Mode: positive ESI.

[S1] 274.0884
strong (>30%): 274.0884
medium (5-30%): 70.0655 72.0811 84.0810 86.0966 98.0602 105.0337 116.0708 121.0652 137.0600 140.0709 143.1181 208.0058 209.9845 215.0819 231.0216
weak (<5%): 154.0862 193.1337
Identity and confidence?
Fragments with one fitting formula: 137.0600 C8H9O2+, 121.0652 C8H9O+, 116.0708 C5H10NO2+, 98.0602 C5H8NO+, 86.0966 C5H12N+, 84.0810 C5H10N+, 72.0811 C4H10N+, 70.0655 C4H8N+. Often a marker: 86.0966 (leucine or isoleucine immonium), 84.0810 (lysine or pipecolate immonium), 70.0655 (proline immonium); isomers are possible. Ranked ion formulas (unconfirmed): C15H13FNO3+ (score 0.21, explains 69%). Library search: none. tR 1.8 min.

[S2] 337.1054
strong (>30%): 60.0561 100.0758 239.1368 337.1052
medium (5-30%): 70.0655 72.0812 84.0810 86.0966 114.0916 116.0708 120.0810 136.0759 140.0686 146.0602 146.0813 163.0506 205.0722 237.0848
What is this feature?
Fragments with one fitting formula: 146.0813 C6H12NO3+, 136.0759 C8H10NO+, 120.0810 C8H10N+, 116.0708 C5H10NO2+, 114.0916 C6H12NO+, 100.0758 C5H10NO+, 86.0966 C5H12N+, 84.0810 C5H10N+, 72.0812 C4H10N+, 70.0655 C4H8N+. Often a marker: 136.0759 (tyrosine immonium), 120.0810 (phenylalanine immonium), 86.0966 (leucine or isoleucine immonium); isomers are possible. No formula scored well. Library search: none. tR 1.8 min.

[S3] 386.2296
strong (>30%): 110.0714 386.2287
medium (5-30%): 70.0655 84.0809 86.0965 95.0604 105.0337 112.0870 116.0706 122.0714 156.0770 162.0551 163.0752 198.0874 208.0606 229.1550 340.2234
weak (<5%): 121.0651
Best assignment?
Ion formula probably C18H32N3O6+. tR 1.8 min.
Fragment ions: 386.2287 = C18H32N3O6+ precursor; 340.2234 = C17H30N3O4+; 229.1550 = C11H21N2O3+; 208.0606 = C10H10NO4+; 198.0874 = C8H12N3O3+; 163.0752 = C10H11O2+; 162.0551 = C9H8NO2+; 156.0770 = C6H10N3O2+; 122.0714 = C6H8N3+; 121.0651 = C8H9O+; 116.0706 = C5H10NO2+; 112.0870 = C5H10N3+; 110.0714 = C5H8N3+; 105.0337 = C7H5O+; 95.0604 = C5H7N2+; 86.0965 = C5H12N+; 84.0809 = C5H10N+; 70.0655 = C4H8N+

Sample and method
Species: Mus musculus
Instrument: Q Exactive
Run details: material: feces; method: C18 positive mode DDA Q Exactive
Study: Maternal Infant Mouse Antibiotics
